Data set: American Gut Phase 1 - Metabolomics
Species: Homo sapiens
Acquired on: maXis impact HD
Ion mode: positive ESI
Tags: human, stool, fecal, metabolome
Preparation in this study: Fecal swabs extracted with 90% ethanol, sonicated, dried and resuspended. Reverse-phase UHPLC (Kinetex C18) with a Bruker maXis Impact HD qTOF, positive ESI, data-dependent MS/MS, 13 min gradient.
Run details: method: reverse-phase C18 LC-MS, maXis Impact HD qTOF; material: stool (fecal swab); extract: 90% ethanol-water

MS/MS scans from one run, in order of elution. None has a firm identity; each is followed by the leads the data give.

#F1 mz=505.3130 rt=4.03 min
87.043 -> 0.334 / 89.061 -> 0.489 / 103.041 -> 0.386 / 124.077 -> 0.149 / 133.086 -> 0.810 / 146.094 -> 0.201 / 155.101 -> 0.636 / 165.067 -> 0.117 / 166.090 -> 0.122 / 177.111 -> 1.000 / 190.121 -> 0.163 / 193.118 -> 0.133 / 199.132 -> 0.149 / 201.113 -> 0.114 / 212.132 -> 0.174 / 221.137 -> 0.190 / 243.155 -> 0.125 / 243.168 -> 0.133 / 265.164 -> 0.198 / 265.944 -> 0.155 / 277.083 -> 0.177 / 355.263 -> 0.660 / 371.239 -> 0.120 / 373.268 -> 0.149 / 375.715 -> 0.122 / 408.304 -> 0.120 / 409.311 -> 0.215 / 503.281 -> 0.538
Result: Tentative composition C27H46NaO7+.

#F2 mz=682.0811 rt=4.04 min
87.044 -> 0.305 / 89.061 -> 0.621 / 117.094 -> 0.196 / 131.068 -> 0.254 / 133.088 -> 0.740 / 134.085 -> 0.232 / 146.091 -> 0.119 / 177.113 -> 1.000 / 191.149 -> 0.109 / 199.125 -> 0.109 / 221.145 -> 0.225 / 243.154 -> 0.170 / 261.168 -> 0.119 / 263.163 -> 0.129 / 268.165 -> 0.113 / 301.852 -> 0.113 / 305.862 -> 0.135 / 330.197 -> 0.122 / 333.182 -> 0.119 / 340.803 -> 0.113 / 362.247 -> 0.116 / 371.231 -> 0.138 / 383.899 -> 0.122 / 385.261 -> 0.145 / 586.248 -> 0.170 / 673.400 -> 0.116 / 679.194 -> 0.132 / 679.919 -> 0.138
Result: Small ions: 89.061 C4H9O2+. Often a marker: 89.061 (polyethylene glycol unit); isomers are possible.

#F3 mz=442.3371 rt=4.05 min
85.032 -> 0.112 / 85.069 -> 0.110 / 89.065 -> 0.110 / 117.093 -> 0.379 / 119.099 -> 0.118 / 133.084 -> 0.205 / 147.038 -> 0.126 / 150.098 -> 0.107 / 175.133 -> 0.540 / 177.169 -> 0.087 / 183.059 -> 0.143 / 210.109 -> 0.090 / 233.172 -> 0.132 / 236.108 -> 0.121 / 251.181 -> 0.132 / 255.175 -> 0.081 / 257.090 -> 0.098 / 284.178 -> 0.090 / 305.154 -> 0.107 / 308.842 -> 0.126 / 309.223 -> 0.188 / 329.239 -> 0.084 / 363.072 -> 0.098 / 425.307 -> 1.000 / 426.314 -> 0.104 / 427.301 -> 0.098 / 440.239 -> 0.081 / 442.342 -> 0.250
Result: Tentative composition C21H48NO8+. A better scan would help confirm this.

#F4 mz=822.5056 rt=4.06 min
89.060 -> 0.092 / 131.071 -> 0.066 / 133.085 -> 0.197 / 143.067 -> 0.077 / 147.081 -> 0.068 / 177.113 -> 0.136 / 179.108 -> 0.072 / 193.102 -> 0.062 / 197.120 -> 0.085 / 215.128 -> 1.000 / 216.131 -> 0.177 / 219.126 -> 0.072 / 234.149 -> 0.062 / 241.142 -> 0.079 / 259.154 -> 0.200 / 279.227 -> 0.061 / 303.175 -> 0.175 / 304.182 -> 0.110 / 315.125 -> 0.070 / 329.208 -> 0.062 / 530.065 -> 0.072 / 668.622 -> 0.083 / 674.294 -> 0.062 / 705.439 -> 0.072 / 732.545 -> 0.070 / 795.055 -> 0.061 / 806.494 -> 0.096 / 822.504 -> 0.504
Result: Ion C37H76NO18+, likely [M+NH4]+ of C37H72O18; structure open. A better scan would help confirm this.
Fragment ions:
  822.504: precursor
  304.182: C22H24O+•
  303.175: C22H23O+
  259.154: C13H23O5+
  234.149: C14H20NO2+
  215.128: C11H19O4+
  193.102: C15H13+
  179.108: C11H15O2+
  177.113: C8H17O4+
  147.081: C10H11O+
  131.071: C6H11O3+
  89.060: C4H9O2+
Possible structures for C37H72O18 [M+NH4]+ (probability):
  O=C(O)CCCCCCCC(=O)OCCOCCOCCOCCOCCOCCOCCOCCOCCOCCOCCOCCOCCOCCO (in silico) (0.16)
  other (0.84)

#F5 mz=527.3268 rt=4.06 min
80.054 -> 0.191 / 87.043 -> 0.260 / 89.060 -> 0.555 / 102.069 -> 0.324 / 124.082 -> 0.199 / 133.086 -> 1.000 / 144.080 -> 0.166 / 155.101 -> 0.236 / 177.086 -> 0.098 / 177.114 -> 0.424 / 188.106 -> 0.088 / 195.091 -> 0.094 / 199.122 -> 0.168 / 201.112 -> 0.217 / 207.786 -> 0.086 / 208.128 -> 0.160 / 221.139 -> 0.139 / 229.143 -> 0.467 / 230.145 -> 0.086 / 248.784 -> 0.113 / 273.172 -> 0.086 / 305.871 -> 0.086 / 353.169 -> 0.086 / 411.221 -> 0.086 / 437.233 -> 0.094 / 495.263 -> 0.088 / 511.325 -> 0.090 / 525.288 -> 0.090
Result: Small ions: 89.060 C4H9O2+. Often a marker: 89.060 (polyethylene glycol unit); isomers are possible.

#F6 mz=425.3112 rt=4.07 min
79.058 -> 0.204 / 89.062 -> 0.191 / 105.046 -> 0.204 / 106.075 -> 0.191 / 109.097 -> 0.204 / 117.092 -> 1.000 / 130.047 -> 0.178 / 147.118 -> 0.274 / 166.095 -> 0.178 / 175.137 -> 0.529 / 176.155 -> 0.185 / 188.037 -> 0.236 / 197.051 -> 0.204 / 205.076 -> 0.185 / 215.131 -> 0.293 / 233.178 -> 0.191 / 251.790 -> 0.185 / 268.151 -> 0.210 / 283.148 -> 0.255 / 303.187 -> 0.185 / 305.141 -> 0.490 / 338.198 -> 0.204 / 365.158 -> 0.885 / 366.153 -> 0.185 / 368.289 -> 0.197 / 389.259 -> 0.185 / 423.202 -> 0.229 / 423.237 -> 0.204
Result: Tentatively PPG (7), CC(O)COC(C)COC(C)COC(C)COC(C)COC(C)COC(C)CO (C21H44O8, [M+H]+).

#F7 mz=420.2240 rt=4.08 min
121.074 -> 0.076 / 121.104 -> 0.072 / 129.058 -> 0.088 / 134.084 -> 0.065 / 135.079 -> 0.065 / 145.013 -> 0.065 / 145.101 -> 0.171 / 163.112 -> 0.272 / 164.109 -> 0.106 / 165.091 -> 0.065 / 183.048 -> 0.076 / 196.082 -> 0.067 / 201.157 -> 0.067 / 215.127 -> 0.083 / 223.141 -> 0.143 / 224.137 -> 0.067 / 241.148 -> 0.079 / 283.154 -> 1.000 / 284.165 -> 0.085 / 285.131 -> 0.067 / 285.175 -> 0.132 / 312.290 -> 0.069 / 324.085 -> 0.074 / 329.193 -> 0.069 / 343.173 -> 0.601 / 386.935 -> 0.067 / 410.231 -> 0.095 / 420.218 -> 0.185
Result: Tentative composition C19H34NO9+. A better scan would help confirm this.
Fragment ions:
  284.165: C18H22NO2+
  283.154: C15H23O5+
  196.082: C6H14NO6+
  165.091: C10H13O2+
  163.112: C11H15O+
  145.101: C11H13+
  145.013: C5H5O5+
Possible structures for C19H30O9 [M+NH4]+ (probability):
  CC(=O)OCC(OC(C)=O)C(OC(C)=O)C1OC(C)(C)CC(OC(C)=O)C1C (0.11)
  CCC(OC(C)=O)C(OC(C)=O)C1OC(C)(C(=O)OC)CC(OC(C)=O)C1C (0.06)
  CC(=O)C(=O)C=C1C(C)(C)CC(O)CC1(C)OC1OC(CO)C(O)C(O)C1O (0.05)
  COC(=O)C1(O)CC(C)C(CC(C)=O)C(C(C)C(COC(C)=O)OC(C)=O)O1 (0.04)
  other (0.74)

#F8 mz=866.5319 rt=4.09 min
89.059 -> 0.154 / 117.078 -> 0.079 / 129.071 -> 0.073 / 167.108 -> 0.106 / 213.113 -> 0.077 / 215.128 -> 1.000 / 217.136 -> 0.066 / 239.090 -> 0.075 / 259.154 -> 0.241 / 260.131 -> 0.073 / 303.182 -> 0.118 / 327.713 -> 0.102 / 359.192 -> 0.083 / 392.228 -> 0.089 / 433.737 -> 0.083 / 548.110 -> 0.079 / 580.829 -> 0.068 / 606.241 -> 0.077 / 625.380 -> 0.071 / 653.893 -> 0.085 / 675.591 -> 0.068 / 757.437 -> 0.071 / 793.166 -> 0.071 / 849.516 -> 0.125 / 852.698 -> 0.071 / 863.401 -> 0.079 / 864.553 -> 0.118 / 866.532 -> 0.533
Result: Ion C39H80NO19+, likely [M+NH4]+ of C39H76O19; structure open. A better scan would help confirm this.
Fragment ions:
  866.532: precursor
  392.228: C18H34NO8+
  359.192: C14H31O10+
  303.182: C18H25NO3+•
  259.154: C13H23O5+
  215.128: C11H19O4+
  213.113: C11H17O4+
  167.108: C10H15O2+
  129.071: C10H9+
Possible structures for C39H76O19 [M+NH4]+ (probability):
  O=C(O)CCCCCCCC(=O)OCCOCCOCCOCCOCCOCCOCCOCCOCCOCCOCCOCCOCCOCCOCCO (in silico) (0.17)
  other (0.83)

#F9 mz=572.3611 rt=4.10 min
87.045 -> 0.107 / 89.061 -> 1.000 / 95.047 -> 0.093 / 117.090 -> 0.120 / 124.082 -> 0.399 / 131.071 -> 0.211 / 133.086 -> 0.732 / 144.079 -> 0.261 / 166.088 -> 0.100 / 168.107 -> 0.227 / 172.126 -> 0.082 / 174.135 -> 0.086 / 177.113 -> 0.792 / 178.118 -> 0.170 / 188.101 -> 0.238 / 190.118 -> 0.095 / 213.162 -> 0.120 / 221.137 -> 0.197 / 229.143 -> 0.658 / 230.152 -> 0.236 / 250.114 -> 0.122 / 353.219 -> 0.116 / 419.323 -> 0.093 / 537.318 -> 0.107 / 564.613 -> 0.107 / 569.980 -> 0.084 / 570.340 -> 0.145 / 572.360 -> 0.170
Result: Tentative composition C26H54NO12+. A better scan would help confirm this.
Fragment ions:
  572.360: precursor
  353.219: C16H33O8+
  177.113: C8H17O4+
  131.071: C6H11O3+
  89.061: C4H9O2+
  87.045: C4H7O2+

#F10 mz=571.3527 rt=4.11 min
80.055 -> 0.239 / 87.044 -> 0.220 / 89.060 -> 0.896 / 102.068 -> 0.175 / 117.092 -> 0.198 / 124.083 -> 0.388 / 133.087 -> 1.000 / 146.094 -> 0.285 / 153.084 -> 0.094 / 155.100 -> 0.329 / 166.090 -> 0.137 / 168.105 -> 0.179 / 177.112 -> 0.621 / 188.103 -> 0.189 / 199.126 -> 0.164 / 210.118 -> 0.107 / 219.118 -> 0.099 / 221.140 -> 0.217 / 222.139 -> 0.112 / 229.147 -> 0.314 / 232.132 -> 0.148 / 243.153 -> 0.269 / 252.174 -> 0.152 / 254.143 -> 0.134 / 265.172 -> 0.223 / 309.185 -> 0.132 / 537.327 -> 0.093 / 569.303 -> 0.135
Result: Small ions: 89.060 C4H9O2+, 87.044 C4H7O2+. Often a marker: 89.060 (polyethylene glycol unit); isomers are possible.

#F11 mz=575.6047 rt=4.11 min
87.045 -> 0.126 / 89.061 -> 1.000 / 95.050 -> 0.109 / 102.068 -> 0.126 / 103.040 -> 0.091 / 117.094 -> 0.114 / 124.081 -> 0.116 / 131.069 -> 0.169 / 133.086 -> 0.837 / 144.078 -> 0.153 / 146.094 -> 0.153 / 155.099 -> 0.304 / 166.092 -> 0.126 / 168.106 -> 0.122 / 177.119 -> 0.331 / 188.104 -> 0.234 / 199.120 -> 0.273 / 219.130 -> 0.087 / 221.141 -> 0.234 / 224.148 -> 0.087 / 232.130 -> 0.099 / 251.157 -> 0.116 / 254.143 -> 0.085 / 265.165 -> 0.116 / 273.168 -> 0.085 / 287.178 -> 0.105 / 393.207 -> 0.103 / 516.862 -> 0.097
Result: Small ions: 103.040 C4H7O3+, 95.050 C6H7O+, 89.061 C4H9O2+. Often a marker: 89.061 (polyethylene glycol unit); isomers are possible.

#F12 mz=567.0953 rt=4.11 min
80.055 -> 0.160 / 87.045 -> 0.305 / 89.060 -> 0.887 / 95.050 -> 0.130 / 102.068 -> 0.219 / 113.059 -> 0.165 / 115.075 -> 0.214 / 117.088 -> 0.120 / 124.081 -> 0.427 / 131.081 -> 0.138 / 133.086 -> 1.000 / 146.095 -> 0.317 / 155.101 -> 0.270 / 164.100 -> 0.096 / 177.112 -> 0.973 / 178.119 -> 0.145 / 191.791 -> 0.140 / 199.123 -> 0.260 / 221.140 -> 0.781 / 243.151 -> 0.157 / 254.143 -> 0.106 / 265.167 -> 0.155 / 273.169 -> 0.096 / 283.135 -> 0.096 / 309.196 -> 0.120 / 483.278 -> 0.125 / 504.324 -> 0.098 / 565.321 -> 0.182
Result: Small ions: 89.060 C4H9O2+. Often a marker: 89.060 (polyethylene glycol unit); isomers are possible.

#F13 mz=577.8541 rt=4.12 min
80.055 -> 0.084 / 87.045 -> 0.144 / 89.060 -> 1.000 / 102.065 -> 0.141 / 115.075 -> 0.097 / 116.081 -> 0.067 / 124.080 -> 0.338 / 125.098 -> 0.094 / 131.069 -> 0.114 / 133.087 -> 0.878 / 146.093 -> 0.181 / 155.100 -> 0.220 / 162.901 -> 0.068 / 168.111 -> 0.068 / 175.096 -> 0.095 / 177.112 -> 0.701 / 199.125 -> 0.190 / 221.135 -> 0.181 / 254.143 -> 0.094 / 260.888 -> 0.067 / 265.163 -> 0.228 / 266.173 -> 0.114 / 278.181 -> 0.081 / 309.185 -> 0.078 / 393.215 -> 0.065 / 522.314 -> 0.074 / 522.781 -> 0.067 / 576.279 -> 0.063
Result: Small ions: 146.093 C5H12N3O2+, 89.060 C4H9O2+, 87.045 C4H7O2+. Often a marker: 89.060 (polyethylene glycol unit); isomers are possible.

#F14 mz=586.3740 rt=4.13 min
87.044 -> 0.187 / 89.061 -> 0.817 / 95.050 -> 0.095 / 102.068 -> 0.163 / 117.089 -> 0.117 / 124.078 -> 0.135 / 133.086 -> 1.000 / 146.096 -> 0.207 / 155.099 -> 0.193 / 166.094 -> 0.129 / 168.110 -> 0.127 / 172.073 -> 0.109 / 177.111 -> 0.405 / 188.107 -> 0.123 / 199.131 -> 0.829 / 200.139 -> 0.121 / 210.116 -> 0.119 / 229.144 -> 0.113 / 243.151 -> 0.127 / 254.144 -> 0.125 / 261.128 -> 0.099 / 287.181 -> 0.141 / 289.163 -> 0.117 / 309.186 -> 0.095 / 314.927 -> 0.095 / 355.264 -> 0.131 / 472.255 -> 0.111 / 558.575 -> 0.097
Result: Small ions: 95.050 C6H7O+, 87.044 C4H7O2+.

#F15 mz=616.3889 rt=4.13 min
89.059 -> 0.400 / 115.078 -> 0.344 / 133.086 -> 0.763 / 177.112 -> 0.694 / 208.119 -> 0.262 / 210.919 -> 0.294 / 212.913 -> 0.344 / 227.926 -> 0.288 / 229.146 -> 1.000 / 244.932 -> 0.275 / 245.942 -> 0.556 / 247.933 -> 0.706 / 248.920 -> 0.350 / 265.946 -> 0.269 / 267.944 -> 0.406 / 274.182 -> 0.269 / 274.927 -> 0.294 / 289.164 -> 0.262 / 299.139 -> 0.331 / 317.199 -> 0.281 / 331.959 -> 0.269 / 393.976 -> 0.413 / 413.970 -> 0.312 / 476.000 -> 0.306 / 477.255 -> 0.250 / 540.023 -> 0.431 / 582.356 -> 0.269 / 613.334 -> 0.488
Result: Tentative composition C28H58NO13+. A better scan would help confirm this. Some main peaks are unassigned, so the spectrum may be mixed.

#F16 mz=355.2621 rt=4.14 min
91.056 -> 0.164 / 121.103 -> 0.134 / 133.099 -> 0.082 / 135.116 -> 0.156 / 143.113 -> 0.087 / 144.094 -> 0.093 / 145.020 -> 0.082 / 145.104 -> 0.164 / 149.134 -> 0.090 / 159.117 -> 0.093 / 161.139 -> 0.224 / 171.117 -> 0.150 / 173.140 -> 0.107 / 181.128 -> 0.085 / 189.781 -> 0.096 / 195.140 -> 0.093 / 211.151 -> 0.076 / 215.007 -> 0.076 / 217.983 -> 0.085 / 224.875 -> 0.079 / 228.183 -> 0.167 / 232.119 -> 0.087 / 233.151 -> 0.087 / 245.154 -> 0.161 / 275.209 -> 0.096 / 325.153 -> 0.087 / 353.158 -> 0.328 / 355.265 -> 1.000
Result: Composition C24H35O2+; not identified further. A better scan would help confirm this.

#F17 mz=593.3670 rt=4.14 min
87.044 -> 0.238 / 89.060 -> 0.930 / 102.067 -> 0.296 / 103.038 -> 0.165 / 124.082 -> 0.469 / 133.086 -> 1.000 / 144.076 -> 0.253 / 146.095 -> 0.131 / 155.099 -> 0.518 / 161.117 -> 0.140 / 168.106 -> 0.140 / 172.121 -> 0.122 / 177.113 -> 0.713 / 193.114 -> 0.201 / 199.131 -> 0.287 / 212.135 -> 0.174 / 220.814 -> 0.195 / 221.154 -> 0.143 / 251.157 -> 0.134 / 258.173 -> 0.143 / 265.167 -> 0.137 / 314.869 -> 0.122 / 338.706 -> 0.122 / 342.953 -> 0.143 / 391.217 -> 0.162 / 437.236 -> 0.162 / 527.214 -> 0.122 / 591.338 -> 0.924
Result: Tentative composition C33H53O9+. A better scan would help confirm this. Some main peaks are unassigned, so the spectrum may be mixed.

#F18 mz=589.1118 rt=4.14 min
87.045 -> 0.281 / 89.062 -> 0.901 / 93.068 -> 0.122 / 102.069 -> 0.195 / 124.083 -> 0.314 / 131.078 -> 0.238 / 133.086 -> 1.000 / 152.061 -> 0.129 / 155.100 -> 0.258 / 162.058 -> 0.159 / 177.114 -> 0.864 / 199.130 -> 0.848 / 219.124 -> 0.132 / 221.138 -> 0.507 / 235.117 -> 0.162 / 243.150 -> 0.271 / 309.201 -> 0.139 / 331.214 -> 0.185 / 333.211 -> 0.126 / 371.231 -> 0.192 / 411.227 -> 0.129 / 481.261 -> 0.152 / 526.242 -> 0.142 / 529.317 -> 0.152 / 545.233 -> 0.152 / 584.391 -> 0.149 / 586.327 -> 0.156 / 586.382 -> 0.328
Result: Small ions: 87.045 C4H7O2+.

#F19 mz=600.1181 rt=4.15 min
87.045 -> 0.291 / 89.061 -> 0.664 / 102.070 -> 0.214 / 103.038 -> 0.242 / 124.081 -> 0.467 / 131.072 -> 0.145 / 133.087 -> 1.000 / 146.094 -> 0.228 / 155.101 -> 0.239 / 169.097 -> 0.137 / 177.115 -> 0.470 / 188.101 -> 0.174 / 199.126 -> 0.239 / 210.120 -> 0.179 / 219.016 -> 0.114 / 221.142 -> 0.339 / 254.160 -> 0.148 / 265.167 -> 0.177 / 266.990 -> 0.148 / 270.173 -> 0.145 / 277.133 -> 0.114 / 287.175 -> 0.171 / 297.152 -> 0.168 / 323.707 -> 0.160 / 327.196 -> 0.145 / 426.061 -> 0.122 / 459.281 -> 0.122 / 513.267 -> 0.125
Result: Small ions: 87.045 C4H7O2+.
